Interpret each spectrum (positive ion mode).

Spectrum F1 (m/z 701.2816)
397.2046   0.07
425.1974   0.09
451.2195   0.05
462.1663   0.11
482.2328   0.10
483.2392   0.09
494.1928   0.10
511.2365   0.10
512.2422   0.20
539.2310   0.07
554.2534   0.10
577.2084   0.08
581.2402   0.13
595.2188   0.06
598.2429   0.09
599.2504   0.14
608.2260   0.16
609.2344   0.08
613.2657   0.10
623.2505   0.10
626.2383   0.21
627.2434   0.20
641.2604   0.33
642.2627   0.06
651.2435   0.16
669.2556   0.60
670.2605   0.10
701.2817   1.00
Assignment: Likely formula C37H40N4O10 ([M+H]+, ion C37H41N4O10+). Energy setting: 27.5.
Assigned peaks: 451.2195 C21H31N4O7+; 462.1663 C25H24N3O6+; 482.2328 C31H32NO4+; 494.1928 C26H28N3O7+; 539.2310 C31H31N4O5+; 577.2084 C32H33O10+; 595.2188 C33H31N4O7+; 599.2504 C33H35N4O7+; 608.2260 C31H34N3O10+ (loss of C6H7N); 609.2344 C34H33N4O7+ (loss of C3H8O3); 613.2657 C34H37N4O7+ (loss of C3H4O3); 623.2505 C35H35N4O7+ (loss of C2H6O3); 641.2604 C35H37N4O8+ (loss of C2H4O2); 669.2556 C36H37N4O9+ (loss of CH4O); 701.2817 precursor

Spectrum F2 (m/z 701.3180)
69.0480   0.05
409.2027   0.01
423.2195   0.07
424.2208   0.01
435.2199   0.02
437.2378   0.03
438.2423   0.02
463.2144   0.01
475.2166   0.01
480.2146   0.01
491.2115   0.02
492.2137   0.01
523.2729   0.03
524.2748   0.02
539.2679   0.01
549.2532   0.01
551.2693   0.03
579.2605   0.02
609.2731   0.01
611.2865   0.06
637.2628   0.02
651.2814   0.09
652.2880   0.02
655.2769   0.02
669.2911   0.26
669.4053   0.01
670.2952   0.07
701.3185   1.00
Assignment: Likely formula C38H44N4O9 ([M+H]+, ion C38H45N4O9+). Energy setting: 27.5.

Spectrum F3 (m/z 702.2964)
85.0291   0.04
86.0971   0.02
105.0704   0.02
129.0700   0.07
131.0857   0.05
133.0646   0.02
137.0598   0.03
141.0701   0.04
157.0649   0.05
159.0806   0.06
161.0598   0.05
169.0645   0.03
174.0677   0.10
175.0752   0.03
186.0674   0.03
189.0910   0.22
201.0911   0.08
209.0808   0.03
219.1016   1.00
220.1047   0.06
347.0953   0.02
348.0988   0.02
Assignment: Tentatively COc1cc(C2c3cc(O)c(OC)cc3CC(CO)C2COC2OC(CO)C(O)C(O)C2OC2OC(CO)C(O)C(O)C2O)ccc1O or a related isomer (C32H44O16, [M+NH4]+). Energy setting: 27.5.
Assigned peaks: 85.0291 C4H5O2+; 129.0700 C10H9+; 131.0857 C10H11+; 157.0649 C11H9O+; 159.0806 C11H11O+; 161.0598 C10H9O2+; 174.0677 C11H10O2+•; 189.0910 C12H13O2+; 201.0911 C13H13O2+; 219.1016 C13H15O3+
Possible structures for C32H44O16 [M+NH4]+ (probability): COc1cc(C2c3cc(O)c(OC)cc3CC(CO)C2COC2OC(CO)C(O)C(O)C2OC2OC(CO)C(O)C(O)C2O)ccc1O: 0.13; Clemastanin B, COc1cc(CC2COC(c3ccc(OC4OC(CO)C(O)C(O)C4O)c(OC)c3)C2CO)ccc1OC1OC(CO)C(O)C(O)C1O: 0.08; not listed: 0.79

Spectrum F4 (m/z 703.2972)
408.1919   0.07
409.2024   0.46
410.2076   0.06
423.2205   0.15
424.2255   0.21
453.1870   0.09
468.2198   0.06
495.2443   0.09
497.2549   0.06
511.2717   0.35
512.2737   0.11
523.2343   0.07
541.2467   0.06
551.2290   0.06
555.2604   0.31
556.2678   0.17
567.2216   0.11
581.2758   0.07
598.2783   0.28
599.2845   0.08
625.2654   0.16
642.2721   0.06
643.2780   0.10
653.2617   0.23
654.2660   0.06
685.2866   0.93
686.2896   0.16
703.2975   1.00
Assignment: Tentatively CCC1(O)c2cc3[nH]c(c(C(=O)C(=O)OC)c4nc(cc5[nH]c(cc(n2)C1(C)O)c(C(C)=O)c5C)C(C)C4CCC(=O)OC)c(C(=O)OC)c3C or a related isomer (C37H42N4O10, [M+H]+). Energy setting: 27.5.
Assigned peaks: 408.1919 C23H26N3O4+; 423.2205 C29H29NO2+•; 453.1870 C21H29N2O9+; 495.2443 C35H31N2O+; 541.2467 C31H33N4O5+; 556.2678 C29H38N3O8+; 567.2216 C29H33N3O9+•; 598.2783 C31H40N3O9+; 625.2654 C35H37N4O7+ (loss of C2H6O3); 643.2780 C35H39N4O8+ (loss of C2H4O2); 653.2617 C36H37N4O8+ (loss of CH6O2); 685.2866 C37H41N4O9+ (loss of H2O); 703.2975 precursor
Possible structures for C37H42N4O10 [M+H]+ (probability): CCC1(O)c2cc3[nH]c(c(C(=O)C(=O)OC)c4nc(cc5[nH]c(cc(n2)C1(C)O)c(C(C)=O)c5C)C(C)C4CCC(=O)OC)c(C(=O)OC)c3C: 0.15; CCC1c2cc3[nH]c(c(C(=O)C(=O)OC)c4nc(cc5[nH]c(cc(n2)C1C)c(C(C)=O)c5C)C(C)(O)C4(O)CCC(=O)OC)c(C(=O)OC)c3C: 0.10; not listed: 0.75

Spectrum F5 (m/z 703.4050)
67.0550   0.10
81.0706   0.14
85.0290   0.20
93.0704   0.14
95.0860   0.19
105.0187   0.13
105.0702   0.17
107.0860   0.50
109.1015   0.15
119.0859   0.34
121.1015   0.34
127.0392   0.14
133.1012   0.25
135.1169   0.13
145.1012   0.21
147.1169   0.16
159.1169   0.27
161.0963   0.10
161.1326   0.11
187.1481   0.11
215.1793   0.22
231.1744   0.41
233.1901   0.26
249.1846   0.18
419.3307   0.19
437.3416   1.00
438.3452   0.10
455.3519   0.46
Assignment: Ion formula probably C39H59O11+. Energy setting: 27.5.
Assigned peaks: 67.0550 C5H7+; 81.0706 C6H9+; 85.0290 C4H5O2+; 93.0704 C7H9+; 95.0860 C7H11+; 105.0187 C3H5O4+; 105.0702 C8H9+; 107.0860 C8H11+; 109.1015 C8H13+; 119.0859 C9H11+; 121.1015 C9H13+; 127.0392 C6H7O3+; 133.1012 C10H13+; 135.1169 C10H15+; 145.1012 C11H13+; 147.1169 C11H15+; 159.1169 C12H15+; 161.0963 C11H13O+; 161.1326 C12H17+; 187.1481 C14H19+; 215.1793 C16H23+; 231.1744 C16H23O+; 233.1901 C16H25O+; 249.1846 C16H25O2+; 419.3307 C30H43O+; 437.3416 C30H45O2+; 455.3519 C30H47O3+

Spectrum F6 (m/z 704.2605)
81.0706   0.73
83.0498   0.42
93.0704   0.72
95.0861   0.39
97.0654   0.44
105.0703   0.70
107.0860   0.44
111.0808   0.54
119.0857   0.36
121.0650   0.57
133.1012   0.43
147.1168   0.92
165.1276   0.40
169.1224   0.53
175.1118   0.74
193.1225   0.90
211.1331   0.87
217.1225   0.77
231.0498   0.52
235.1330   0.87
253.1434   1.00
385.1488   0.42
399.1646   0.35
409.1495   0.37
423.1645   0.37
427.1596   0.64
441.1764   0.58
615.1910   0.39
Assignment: Small ions: 169.1224 C10H17O2+, 165.1276 C11H17O+, 147.1168 C11H15+, 133.1012 C10H13+, 121.0650 C8H9O+, 119.0857 C9H11+, 111.0808 C7H11O+, 107.0860 C8H11+, 105.0703 C8H9+, 97.0654 C6H9O+, 95.0861 C7H11+, 93.0704 C7H9+, 83.0498 C5H7O+, 81.0706 C6H9+. No formula scored well. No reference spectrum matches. Energy setting: 27.5.

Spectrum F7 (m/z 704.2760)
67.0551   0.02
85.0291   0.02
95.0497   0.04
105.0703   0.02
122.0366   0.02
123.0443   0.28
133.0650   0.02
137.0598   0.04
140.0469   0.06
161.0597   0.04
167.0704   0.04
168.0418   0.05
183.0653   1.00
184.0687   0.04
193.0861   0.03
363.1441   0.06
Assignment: Candidate ion formulas, none certain: C31H46NO17+ (score 0.89, explains 90%); C44H38N3O6+ (score 0.10, explains 90%). Top candidate: [M+NH4]+ of C31H42O17. If C31H46NO17+: fragments: 363.1441 C19H23O7+, 183.0653 C9H11O4+, 161.0597 C10H9O2+, 123.0443 C7H7O2+. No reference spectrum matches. Energy setting: 27.5.

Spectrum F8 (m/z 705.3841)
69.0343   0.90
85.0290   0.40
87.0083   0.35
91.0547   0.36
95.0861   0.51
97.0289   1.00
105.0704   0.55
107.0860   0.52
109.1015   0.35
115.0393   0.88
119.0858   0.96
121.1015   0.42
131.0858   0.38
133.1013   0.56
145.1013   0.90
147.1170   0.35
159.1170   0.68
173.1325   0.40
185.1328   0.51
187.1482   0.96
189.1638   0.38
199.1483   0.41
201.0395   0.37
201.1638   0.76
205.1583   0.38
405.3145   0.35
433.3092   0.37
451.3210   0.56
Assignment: Ion formula probably C38H57O12+. Energy setting: 27.5.
Assigned peaks: 69.0343 C4H5O+; 85.0290 C4H5O2+; 87.0083 C3H3O3+; 91.0547 C7H7+; 95.0861 C7H11+; 97.0289 C5H5O2+; 105.0704 C8H9+; 107.0860 C8H11+; 109.1015 C8H13+; 115.0393 C5H7O3+; 119.0858 C9H11+; 121.1015 C9H13+; 131.0858 C10H11+; 133.1013 C10H13+; 145.1013 C11H13+; 147.1170 C11H15+; 159.1170 C12H15+; 173.1325 C13H17+; 185.1328 C14H17+; 187.1482 C14H19+; 189.1638 C14H21+; 199.1483 C15H19+; 201.0395 C8H9O6+; 201.1638 C15H21+; 205.1583 C14H21O+; 451.3210 C30H43O3+

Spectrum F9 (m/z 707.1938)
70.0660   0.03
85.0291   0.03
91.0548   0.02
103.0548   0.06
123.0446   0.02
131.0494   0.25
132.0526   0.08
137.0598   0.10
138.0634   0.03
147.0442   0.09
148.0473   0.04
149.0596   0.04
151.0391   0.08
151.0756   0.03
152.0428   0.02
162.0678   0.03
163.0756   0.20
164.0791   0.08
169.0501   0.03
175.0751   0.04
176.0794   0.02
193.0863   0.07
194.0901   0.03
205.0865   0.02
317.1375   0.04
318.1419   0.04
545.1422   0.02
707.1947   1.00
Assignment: Small ions: 169.0501 C8H9O4+, 123.0446 C7H7O2+, 103.0548 C8H7+, 91.0548 C7H7+, 85.0291 C4H5O2+. No formula scored well. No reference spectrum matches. Energy setting: 27.5.

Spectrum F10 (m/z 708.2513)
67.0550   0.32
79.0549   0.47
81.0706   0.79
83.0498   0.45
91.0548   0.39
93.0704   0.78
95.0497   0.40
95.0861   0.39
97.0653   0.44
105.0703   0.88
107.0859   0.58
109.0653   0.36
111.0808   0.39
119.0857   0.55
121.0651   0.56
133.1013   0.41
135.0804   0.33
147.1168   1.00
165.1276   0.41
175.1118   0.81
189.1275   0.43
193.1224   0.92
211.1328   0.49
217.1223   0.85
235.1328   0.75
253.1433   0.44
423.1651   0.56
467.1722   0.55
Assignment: Small ions: 165.1276 C11H17O+, 147.1168 C11H15+, 135.0804 C9H11O+, 133.1013 C10H13+, 121.0651 C8H9O+, 119.0857 C9H11+, 111.0808 C7H11O+, 109.0653 C7H9O+, 107.0859 C8H11+, 105.0703 C8H9+, 97.0653 C6H9O+, 95.0861 C7H11+, 95.0497 C6H7O+, 93.0704 C7H9+, 91.0548 C7H7+, 83.0498 C5H7O+, 81.0706 C6H9+, 79.0549 C6H7+. Often a marker: 91.0548 (benzyl or tropylium); isomers are possible. Candidate ion formulas, none certain: C33H42NO16+ (score 0.50, explains 100%). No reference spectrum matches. Energy setting: 27.5.

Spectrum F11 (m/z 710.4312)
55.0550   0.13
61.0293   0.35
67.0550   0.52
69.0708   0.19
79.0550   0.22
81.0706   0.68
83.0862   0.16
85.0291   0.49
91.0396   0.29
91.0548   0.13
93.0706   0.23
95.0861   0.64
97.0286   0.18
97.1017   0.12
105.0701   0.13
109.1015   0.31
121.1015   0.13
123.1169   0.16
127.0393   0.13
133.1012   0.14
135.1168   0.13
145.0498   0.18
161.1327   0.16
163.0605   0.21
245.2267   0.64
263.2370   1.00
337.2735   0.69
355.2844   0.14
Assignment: Small ions: 163.0605 C6H11O5+, 161.1327 C12H17+, 145.0498 C6H9O4+, 135.1168 C10H15+, 133.1012 C10H13+, 127.0393 C6H7O3+, 123.1169 C9H15+, 121.1015 C9H13+, 109.1015 C8H13+, 105.0701 C8H9+, 97.1017 C7H13+, 97.0286 C5H5O2+, 95.0861 C7H11+, 93.0706 C7H9+, 91.0548 C7H7+, 91.0396 C3H7O3+, 85.0291 C4H5O2+, 83.0862 C6H11+. Often a marker: 163.0605 (hexose oxonium); isomers are possible. No formula scored well. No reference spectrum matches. Energy setting: 27.5.

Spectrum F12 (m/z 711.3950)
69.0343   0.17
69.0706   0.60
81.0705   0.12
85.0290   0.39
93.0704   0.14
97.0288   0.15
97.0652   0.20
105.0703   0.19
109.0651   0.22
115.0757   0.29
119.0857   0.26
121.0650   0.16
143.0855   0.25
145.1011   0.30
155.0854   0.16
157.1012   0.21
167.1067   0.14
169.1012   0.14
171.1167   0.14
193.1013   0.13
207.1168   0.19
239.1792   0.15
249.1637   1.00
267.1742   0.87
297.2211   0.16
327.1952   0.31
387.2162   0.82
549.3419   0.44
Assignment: Likely formula C37H58O13 ([M+H]+, ion C37H59O13+). Likely class: Steroids and steroid derivatives. Energy setting: 27.5.
Assigned peaks: 69.0343 C4H5O+; 69.0706 C5H9+; 81.0705 C6H9+; 85.0290 C4H5O2+; 93.0704 C7H9+; 97.0288 C5H5O2+; 97.0652 C6H9O+; 105.0703 C8H9+; 109.0651 C7H9O+; 115.0757 C6H11O2+; 119.0857 C9H11+; 121.0650 C8H9O+; 143.0855 C11H11+; 145.1011 C11H13+; 155.0854 C12H11+; 157.1012 C12H13+; 167.1067 C10H15O2+; 169.1012 C13H13+; 171.1167 C13H15+; 193.1013 C15H13+; 207.1168 C16H15+; 239.1792 C18H23+; 249.1637 C19H21+; 267.1742 C19H23O+; 297.2211 C21H29O+; 327.1952 C21H27O3+; 549.3419 C31H49O8+

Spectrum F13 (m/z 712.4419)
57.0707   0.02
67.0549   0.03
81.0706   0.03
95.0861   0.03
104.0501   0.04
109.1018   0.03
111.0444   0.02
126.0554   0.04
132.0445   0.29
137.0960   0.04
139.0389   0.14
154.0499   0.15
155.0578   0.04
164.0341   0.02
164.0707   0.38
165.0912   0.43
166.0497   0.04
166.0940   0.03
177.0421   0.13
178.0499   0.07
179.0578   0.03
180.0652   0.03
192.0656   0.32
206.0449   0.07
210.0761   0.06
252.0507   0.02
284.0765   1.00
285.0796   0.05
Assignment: Candidate ion formulas, none certain: C41H62NO9+ (score 0.71, explains 95%). Top candidate: [M+H]+ of C41H61NO9. If C41H62NO9+: peaks explained: 284.0765 C12H14NO7+, 210.0761 C10H12NO4+, 206.0449 C10H8NO4+, 192.0656 C10H10NO3+, 178.0499 C9H8NO3+, 165.0912 C10H13O2+, 164.0707 C9H10NO2+, 154.0499 C7H8NO3+, 139.0389 C7H7O3+, 137.0960 C9H13O+, 132.0445 C8H6NO+, 104.0501 C7H6N+. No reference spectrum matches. Energy setting: 27.5.

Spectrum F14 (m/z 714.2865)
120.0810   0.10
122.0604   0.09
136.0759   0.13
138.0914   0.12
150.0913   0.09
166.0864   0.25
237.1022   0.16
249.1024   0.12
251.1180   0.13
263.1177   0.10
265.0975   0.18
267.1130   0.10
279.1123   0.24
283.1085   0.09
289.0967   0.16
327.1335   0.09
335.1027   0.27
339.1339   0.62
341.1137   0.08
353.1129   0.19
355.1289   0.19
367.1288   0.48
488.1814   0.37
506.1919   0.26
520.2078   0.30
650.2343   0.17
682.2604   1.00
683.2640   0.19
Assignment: Likely formula C35H43N3O13 ([M+H]+, ion C35H44N3O13+). Energy setting: 27.5.
Assigned peaks: 120.0810 C8H10N+; 122.0604 C7H8NO+; 136.0759 C8H10NO+; 138.0914 C8H12NO+; 150.0913 C9H12NO+; 166.0864 C9H12NO2+; 237.1022 C15H13N2O+; 249.1024 C16H13N2O+; 251.1180 C16H15N2O+; 263.1177 C17H15N2O+; 265.0975 C16H13N2O2+; 267.1130 C16H15N2O2+; 283.1085 C16H15N2O3+; 335.1027 C19H15N2O4+; 339.1339 C19H19N2O4+; 341.1137 C18H17N2O5+; 355.1289 C19H19N2O5+; 367.1288 C20H19N2O5+; 488.1814 C27H26N3O6+; 506.1919 C27H28N3O7+; 520.2078 C28H30N3O7+; 650.2343 C33H36N3O11+ (loss of C2H8O2); 682.2604 C34H40N3O12+ (loss of CH4O)

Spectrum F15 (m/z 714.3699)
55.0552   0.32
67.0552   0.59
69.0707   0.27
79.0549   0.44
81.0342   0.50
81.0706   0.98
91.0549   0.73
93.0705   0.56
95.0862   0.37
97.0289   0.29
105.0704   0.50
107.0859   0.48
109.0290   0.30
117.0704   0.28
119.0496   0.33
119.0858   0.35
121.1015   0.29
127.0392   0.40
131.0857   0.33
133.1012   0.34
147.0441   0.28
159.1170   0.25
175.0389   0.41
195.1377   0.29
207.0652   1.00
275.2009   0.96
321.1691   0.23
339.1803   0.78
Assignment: Ion formula probably C35H56NO14+. Energy setting: 27.5.
Assigned peaks: 55.0552 C4H7+; 67.0552 C5H7+; 69.0707 C5H9+; 79.0549 C6H7+; 81.0342 C5H5O+; 81.0706 C6H9+; 91.0549 C7H7+; 93.0705 C7H9+; 95.0862 C7H11+; 97.0289 C5H5O2+; 105.0704 C8H9+; 107.0859 C8H11+; 109.0290 C6H5O2+; 117.0704 C9H9+; 119.0496 C8H7O+; 119.0858 C9H11+; 121.1015 C9H13+; 127.0392 C6H7O3+; 131.0857 C10H11+; 133.1012 C10H13+; 147.0441 C9H7O2+; 159.1170 C12H15+; 175.0389 C10H7O3+; 195.1377 C12H19O2+; 207.0652 C11H11O4+; 275.2009 C18H27O2+; 339.1803 C18H27O6+

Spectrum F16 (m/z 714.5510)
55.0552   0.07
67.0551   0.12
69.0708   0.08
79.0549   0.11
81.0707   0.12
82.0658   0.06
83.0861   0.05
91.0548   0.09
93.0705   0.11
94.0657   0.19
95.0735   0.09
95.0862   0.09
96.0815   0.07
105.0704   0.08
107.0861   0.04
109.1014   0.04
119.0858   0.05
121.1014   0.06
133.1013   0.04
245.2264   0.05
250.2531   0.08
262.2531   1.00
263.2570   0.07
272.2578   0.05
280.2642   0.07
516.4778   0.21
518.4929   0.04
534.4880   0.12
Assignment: Tentatively the lipid HexCer 34:2;O3 (C40H75NO9, [M+H]+). Energy setting: 27.5.
Assigned peaks: 55.0552 C4H7+; 67.0551 C5H7+; 69.0708 C5H9+; 79.0549 C6H7+; 81.0707 C6H9+; 82.0658 C5H8N+; 83.0861 C6H11+; 91.0548 C7H7+; 93.0705 C7H9+; 94.0657 C6H8N+; 95.0862 C7H11+; 96.0815 C6H10N+; 105.0704 C8H9+; 107.0861 C8H11+; 109.1014 C8H13+; 119.0858 C9H11+; 121.1014 C9H13+; 133.1013 C10H13+; 245.2264 C18H29+; 250.2531 C17H32N+; 262.2531 C18H32N+; 280.2642 C18H34NO+; 516.4778 C34H62NO2+; 518.4929 C34H64NO2+; 534.4880 C34H64NO3+

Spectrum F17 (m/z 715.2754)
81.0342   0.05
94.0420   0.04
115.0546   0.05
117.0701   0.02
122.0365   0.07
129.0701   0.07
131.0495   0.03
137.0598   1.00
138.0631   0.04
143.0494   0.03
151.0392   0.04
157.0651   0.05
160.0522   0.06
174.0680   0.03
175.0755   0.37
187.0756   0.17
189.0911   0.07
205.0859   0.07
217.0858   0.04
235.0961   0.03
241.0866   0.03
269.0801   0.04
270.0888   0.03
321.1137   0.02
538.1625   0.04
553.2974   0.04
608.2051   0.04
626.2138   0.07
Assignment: Likely formula C40H42O12 ([M+H]+, ion C40H43O12+). Energy setting: 27.5.
Assigned peaks: 81.0342 C5H5O+; 115.0546 C9H7+; 129.0701 C10H9+; 137.0598 C8H9O2+; 157.0651 C11H9O+; 175.0755 C11H11O2+; 187.0756 C12H11O2+; 189.0911 C12H13O2+; 205.0859 C12H13O3+; 217.0858 C13H13O3+; 553.2974 C36H41O5+
Possible structures for C40H42O12 [M+H]+ (probability): COc1cc(C2OCC3C(c4cc(OC)c(O)c(-c5cc(C6OCC7C(c8ccc(O)c(OC)c8)OCC67)cc(OC)c5O)c4)OCC23)ccc1O: 0.43; not listed: 0.57

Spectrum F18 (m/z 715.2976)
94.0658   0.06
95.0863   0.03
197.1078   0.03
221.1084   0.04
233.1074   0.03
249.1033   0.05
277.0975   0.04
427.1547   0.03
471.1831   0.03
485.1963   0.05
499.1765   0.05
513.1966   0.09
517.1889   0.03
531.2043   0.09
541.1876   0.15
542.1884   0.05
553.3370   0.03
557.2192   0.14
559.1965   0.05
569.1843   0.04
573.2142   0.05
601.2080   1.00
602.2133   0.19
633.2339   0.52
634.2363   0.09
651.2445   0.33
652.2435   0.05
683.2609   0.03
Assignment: Small ions: 94.0658 C6H8N+. Candidate ion formulas, none certain: C38H43N4O10+ (score 0.14, explains 88%). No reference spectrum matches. Energy setting: 27.5.

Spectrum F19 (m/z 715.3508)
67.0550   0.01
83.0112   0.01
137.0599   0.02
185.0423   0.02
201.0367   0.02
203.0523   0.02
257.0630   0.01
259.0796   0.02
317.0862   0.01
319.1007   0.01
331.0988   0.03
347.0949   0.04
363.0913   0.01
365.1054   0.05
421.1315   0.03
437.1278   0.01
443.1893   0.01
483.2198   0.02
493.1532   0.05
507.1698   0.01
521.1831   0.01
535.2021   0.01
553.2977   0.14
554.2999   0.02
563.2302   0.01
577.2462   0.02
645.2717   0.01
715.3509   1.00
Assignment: Likely formula C33H56O15 ([M+Na]+, ion C33H56NaO15+). Energy setting: 27.5.
Assigned peaks: 67.0550 C5H7+; 83.0112 C2H4NaO2+; 137.0599 C8H9O2+; 185.0423 C6H10NaO5+; 201.0367 C6H10NaO6+; 203.0523 C6H12NaO6+; 257.0630 C9H14NaO7+; 259.0796 C9H16NaO7+; 319.1007 C11H20NaO9+; 347.0949 C12H20NaO10+; 363.0913 C12H20NaO11+; 365.1054 C12H22NaO11+; 421.1315 C15H26NaO12+; 437.1278 C15H26NaO13+; 443.1893 C19H32NaO10+; 483.2198 C22H36NaO10+; 493.1532 C18H30NaO14+; 507.1698 C19H32NaO14+; 715.3509 precursor

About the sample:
Organism listed for the study: Platycodon grandiflorus
Acquired on: Q Exactive
Dataset: Reference metabolome of Platycodon grandiflorus, several tissues, redundant spectra removed
